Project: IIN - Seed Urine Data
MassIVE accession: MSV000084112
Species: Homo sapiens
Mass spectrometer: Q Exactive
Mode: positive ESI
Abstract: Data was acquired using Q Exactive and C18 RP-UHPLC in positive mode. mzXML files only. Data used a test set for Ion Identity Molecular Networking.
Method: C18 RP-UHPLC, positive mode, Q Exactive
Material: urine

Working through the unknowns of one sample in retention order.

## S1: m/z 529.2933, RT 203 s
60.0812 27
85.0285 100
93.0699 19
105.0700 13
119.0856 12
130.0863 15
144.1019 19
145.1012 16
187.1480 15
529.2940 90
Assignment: Candidate ion formulas, none certain: C26H45N2O7S+, score 0.61. Assuming C26H45N2O7S+: assigned ions: 187.1480 C14H19+, 145.1012 C11H13+, 144.1019 C7H14NO2+, 130.0863 C6H12NO2+, 119.0856 C9H11+, 105.0700 C8H9+, 93.0699 C7H9+, 85.0285 C4H5O2+, 60.0812 C3H10N+. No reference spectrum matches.

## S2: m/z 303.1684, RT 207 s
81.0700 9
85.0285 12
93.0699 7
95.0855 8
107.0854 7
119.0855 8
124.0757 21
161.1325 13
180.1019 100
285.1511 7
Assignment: Fragments with one fitting formula: 161.1325 C12H17+, 124.0757 C7H10NO+, 119.0855 C9H11+, 107.0854 C8H11+, 95.0855 C7H11+, 93.0699 C7H9+, 85.0285 C4H5O2+, 81.0700 C6H9+. Formula: undetermined. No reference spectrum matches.

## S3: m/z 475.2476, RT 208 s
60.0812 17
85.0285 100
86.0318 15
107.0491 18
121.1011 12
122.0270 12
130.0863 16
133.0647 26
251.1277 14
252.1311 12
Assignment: Fragments with one fitting formula: 130.0863 C6H12NO2+, 121.1011 C9H13+, 107.0491 C7H7O+, 85.0285 C4H5O2+, 60.0812 C3H10N+. Often a marker: 85.0285 (the acylcarnitine marker); isomers are possible. Candidate ion formulas, none certain: C22H39N2O7S+, score 0.17. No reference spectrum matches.

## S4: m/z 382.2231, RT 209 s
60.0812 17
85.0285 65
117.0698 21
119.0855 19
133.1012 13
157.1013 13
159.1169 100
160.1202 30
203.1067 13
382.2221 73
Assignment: Fragments with one fitting formula: 159.1169 C12H15+, 157.1013 C12H13+, 133.1012 C10H13+, 119.0855 C9H11+, 117.0698 C9H9+, 85.0285 C4H5O2+, 60.0812 C3H10N+. Often a marker: 85.0285 (the acylcarnitine marker); isomers are possible. Formula: undetermined. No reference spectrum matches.

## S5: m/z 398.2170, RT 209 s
85.0285 15 C4H5O2+
135.0804 16 C9H11O+
141.0184 13 C6H5O4+
147.0805 11 C10H11O+
159.1169 100 C12H15+
160.1204 9
163.0754 25 C10H11O2+
205.1223 55 C13H17O2+ (loss of C7H15NO5)
279.1222 23 C15H19O5+ (loss of C5H13NO2)
398.2132 14 C20H32NO7+ precursor
Assignment: Best ion formula, uncertain: C20H32NO7+.

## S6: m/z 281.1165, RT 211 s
81.0700 7 C6H9+
105.0699 9 C8H9+ (loss of C10H8O3)
107.0493 8 C7H7O+ (loss of C11H10O2)
133.0648 100 C9H9O+ (loss of C9H8O2)
149.0601 11 C9H9O2+ (loss of C9H8O)
245.0959 7 C18H13O+ (loss of 2 H2O)
245.1538 8
263.0481 18
263.1060 16 C18H15O2+ (loss of H2O)
281.1128 19
Assignment: Ion formula C18H17O3+; adduct and structure open. A better scan would help confirm this.

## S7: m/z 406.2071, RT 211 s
61.0401 100
81.0700 30 C6H9+
93.0698 17 C7H9+
107.0855 17 C8H11+
135.1168 67 C10H15+
149.1326 40 C11H17+
177.1275 33 C12H17O+
195.1379 57 C12H19O2+
195.1745 14 C13H23O+
213.1486 27 C12H21O3+ (loss of C6H11NO6)
Assignment: Ion C18H32NO9+, likely [M+NH4]+ of C18H28O9; structure open.

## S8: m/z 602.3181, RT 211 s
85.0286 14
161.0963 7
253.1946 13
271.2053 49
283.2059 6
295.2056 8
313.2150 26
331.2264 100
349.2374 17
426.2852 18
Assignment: Losses from the precursor: C6H8O6 to 426.2852. Fragments with one fitting formula: 85.0286 C4H5O2+. Candidate ion formulas, none certain: C29H48NO12+, score 0.17. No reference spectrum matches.
